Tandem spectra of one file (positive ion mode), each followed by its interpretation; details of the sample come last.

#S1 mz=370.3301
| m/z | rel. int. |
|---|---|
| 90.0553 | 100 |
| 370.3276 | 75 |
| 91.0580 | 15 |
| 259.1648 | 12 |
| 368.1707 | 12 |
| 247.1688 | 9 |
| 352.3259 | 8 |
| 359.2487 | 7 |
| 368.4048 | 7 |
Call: Tentative composition C22H44NO3+. RT = 468 s.
Peak formulas, by exact mass: 90.0553: C3H8NO2+; 370.3276: precursor

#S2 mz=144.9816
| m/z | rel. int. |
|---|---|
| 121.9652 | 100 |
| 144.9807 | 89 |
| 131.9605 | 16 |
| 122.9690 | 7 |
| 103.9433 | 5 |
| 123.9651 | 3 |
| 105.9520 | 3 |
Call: Likely inorganic or metal-containing ion. RT = 469 s

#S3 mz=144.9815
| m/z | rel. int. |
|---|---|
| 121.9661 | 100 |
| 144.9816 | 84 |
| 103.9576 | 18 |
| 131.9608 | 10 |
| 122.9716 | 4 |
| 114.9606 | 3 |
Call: Likely inorganic or metal-containing ion. RT = 470 s

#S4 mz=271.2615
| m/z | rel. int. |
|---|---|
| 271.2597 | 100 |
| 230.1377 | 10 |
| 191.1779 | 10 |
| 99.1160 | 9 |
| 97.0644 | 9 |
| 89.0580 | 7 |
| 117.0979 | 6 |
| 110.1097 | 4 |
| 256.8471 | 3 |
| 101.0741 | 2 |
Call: Fragments with one fitting formula: 99.1160 C7H15+, 89.0580 C4H9O2+. RT = 471 s

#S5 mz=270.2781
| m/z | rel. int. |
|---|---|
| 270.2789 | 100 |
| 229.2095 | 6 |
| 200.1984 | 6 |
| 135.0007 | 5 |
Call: Tentative composition C17H36NO+. RT = 473 s

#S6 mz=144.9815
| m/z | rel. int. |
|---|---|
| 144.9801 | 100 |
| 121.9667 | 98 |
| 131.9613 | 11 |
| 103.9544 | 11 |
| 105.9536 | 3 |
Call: Likely inorganic or metal-containing ion. RT = 476 s

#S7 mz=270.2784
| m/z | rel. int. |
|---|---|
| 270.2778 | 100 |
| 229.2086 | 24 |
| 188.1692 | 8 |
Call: Tentative composition C17H36NO+. A better scan would help confirm this. RT = 477 s

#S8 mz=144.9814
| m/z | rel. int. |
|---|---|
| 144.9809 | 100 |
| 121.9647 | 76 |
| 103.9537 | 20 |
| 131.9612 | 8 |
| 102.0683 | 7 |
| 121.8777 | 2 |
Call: Likely inorganic or metal-containing ion. RT = 477 s

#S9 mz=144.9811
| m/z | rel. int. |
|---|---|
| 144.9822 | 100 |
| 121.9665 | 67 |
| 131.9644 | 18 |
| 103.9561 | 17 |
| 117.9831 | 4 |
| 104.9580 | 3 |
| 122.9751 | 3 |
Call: Likely inorganic or metal-containing ion. RT = 479 s

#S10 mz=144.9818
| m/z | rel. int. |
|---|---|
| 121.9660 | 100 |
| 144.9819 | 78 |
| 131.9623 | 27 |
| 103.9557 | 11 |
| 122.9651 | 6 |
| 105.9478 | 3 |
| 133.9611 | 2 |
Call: Likely inorganic or metal-containing ion. RT = 480 s

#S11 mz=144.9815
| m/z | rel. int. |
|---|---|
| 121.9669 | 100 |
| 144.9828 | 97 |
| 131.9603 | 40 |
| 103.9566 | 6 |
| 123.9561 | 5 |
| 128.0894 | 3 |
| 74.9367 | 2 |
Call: Likely inorganic or metal-containing ion. RT = 481 s

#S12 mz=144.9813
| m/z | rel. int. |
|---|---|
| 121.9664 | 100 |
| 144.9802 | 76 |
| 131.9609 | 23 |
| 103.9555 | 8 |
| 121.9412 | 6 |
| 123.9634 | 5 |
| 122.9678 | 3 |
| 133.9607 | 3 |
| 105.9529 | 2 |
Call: Likely inorganic or metal-containing ion. RT = 482 s

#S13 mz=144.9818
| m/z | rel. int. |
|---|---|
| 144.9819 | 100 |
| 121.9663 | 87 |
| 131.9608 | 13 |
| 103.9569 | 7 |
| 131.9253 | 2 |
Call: Likely inorganic or metal-containing ion. RT = 486 s

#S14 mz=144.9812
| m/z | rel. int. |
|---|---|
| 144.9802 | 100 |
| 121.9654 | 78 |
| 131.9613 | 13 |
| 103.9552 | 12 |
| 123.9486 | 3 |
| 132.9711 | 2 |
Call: Likely inorganic or metal-containing ion. RT = 487 s

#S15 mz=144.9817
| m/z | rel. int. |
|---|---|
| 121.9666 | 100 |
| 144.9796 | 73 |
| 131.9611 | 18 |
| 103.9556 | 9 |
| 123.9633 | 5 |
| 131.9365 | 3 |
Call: Likely inorganic or metal-containing ion. RT = 491 s

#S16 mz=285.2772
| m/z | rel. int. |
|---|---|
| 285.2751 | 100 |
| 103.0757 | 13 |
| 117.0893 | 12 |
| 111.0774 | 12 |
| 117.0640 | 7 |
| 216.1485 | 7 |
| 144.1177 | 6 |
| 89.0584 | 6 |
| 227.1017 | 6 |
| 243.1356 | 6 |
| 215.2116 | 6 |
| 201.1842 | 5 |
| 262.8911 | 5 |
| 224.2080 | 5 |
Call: C18H37O2+; most likely C18H36O2 as [M+H]+. No structure assigned. RT = 492 s

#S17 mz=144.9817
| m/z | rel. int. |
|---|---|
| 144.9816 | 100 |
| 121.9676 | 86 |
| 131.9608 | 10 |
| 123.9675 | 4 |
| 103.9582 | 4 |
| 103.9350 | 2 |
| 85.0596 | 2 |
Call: Likely inorganic or metal-containing ion. RT = 493 s

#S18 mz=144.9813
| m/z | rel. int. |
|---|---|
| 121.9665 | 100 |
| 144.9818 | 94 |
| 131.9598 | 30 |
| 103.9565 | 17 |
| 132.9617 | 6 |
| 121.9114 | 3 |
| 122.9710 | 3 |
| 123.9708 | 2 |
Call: Likely inorganic or metal-containing ion. RT = 495 s

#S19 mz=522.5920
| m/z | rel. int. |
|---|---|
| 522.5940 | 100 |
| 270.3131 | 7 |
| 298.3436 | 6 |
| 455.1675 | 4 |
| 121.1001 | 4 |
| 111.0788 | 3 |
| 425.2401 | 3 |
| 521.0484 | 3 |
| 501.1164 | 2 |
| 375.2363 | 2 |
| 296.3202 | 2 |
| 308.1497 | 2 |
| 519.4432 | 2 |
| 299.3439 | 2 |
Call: Tentative composition C36H76N+. The call may need more than this one scan. RT = 496 s

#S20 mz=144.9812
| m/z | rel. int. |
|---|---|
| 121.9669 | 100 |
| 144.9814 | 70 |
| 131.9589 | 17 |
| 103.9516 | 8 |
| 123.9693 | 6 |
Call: Likely inorganic or metal-containing ion. RT = 496 s

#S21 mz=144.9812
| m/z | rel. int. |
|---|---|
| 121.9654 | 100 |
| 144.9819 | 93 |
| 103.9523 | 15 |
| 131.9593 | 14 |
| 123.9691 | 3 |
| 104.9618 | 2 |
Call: Likely inorganic or metal-containing ion. RT = 497 s

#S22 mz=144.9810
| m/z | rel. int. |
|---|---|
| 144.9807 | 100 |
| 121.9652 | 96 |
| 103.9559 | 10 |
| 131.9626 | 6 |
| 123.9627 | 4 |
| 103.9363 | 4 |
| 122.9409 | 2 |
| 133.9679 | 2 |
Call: Likely inorganic or metal-containing ion. RT = 498 s

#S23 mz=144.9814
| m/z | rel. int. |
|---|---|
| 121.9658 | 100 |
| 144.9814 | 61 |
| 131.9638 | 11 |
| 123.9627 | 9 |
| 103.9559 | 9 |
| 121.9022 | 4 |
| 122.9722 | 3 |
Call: Likely inorganic or metal-containing ion. RT = 499 s

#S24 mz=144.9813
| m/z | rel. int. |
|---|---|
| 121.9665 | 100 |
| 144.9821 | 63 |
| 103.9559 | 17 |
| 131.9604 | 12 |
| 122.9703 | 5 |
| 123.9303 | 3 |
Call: Likely inorganic or metal-containing ion. RT = 501 s

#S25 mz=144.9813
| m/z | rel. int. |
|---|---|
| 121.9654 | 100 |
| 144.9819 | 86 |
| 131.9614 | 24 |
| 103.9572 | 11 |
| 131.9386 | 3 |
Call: Likely inorganic or metal-containing ion. RT = 502 s

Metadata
Organism: Staphylococcus aureus
Mass spectrometer: maXis
Sample: clinical group: atopic dermatitis; extract: ethyl acetate/methanol 50/50, SPE Oasis HLB; material: bacterial isolate extract
Dataset: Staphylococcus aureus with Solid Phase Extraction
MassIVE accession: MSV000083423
